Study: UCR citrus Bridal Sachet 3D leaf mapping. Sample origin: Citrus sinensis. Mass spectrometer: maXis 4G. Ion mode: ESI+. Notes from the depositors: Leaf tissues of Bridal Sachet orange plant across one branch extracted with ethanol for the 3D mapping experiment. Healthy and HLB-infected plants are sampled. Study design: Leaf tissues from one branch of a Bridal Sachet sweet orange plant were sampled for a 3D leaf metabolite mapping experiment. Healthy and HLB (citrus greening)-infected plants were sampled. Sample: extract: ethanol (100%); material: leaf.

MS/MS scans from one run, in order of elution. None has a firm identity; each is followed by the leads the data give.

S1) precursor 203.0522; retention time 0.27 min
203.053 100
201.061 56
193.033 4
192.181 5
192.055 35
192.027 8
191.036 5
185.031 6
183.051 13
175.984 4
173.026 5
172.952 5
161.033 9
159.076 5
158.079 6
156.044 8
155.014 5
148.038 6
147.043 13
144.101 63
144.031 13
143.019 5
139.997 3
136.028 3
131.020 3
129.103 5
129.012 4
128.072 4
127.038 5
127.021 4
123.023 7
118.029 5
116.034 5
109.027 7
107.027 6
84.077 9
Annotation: Ion formula probably C6H12NaO6+. Possibly formed in the source. Some main peaks are unassigned, so the spectrum may be mixed.

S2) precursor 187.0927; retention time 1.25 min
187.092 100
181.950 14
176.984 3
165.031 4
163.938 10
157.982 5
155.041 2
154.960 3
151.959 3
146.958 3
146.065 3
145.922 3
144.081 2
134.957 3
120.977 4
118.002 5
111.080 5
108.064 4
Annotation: Fragments with one fitting formula: 108.064 C3H10NO3+.

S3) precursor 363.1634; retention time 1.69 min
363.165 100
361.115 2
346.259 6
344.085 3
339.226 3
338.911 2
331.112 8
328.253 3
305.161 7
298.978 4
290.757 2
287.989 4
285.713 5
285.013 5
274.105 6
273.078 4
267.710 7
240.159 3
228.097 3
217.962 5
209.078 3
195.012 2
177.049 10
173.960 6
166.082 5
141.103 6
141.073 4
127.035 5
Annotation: Ion formula probably C15H24N4NaO5+. This ion alone may not settle the call.

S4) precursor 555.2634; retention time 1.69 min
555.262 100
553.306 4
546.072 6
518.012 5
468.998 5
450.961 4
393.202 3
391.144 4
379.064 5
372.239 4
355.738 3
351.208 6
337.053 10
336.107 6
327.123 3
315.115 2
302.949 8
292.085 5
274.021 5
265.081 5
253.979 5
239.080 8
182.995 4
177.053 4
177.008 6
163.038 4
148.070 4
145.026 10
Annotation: The ion is C22H44NaO14+. This ion alone may not settle the call.

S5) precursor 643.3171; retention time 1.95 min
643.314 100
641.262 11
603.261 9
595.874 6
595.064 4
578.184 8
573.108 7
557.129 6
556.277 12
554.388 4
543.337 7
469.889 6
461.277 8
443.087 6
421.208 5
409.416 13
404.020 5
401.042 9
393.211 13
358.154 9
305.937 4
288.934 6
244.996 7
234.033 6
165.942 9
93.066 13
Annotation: The ion is C26H52NaO16+. This ion alone may not settle the call.

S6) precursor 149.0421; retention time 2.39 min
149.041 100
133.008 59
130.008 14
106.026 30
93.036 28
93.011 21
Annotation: Ion formula probably C4H6N4NaO+. This scan alone may not settle the call.

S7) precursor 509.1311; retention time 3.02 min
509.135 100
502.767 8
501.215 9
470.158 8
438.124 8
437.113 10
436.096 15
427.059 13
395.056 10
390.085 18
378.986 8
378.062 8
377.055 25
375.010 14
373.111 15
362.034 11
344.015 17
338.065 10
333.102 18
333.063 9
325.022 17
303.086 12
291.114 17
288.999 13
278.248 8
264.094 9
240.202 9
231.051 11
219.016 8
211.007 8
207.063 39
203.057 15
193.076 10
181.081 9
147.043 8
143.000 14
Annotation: Formula candidates: C22H26N2O10P+ (95% of fragment height).

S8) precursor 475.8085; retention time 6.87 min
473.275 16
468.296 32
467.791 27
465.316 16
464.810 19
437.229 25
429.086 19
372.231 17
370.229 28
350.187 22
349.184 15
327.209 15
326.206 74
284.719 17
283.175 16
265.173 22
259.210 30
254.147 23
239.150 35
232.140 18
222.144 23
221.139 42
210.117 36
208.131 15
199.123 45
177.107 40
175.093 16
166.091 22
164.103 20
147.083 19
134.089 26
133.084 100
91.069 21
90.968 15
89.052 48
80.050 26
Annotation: Fragments with one fitting formula: 80.050 C5H6N+.

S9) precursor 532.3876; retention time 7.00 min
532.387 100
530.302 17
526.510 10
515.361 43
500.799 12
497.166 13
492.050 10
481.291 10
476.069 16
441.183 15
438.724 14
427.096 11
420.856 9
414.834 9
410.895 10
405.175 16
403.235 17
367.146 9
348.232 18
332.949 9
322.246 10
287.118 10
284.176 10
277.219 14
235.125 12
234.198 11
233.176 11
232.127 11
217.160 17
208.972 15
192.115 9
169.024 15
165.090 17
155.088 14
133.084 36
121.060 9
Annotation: Ion formula probably C28H54NO8+. This scan alone may not settle the call. Some main peaks are unassigned, so the spectrum may be mixed.

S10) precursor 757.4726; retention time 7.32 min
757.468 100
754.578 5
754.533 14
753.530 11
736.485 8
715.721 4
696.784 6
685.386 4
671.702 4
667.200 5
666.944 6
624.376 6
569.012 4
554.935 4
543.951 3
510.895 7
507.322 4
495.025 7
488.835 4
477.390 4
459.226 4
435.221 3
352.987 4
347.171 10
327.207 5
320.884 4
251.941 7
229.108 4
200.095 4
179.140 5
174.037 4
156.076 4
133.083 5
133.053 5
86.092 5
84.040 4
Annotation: Ion formula probably C38H70NaO13+. This ion alone may not settle the call.

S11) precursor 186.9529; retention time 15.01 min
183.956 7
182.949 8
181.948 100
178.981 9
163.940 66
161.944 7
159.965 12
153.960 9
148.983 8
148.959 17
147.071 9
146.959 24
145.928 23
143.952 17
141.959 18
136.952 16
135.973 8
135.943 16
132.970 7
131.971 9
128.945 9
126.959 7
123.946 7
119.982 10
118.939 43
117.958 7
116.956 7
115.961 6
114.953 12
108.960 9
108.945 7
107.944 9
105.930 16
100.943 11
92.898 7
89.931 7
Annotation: Reads as inorganic or metal-containing ion. This scan alone may not settle the call. Confidence 0.74.
